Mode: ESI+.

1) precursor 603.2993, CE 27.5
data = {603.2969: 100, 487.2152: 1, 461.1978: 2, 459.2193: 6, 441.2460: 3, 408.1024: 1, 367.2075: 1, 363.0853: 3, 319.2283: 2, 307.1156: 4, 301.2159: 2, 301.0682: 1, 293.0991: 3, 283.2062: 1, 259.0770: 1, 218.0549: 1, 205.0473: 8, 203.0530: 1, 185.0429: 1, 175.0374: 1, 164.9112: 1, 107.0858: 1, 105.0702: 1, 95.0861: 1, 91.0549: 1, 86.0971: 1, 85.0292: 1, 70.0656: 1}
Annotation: Losses from the precursor: C6H10O5 to 441.2460. Low-mass fragments fit 107.0858 C8H11+, 105.0702 C8H9+, 95.0861 C7H11+, 91.0549 C7H7+, 70.0656 C4H8N+.

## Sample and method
Study organism: Sagittaria trifolia
Acquired on: Q Exactive
Project: Reference metabolome of Sagittaria trifolia, several tissues, redundant spectra removed
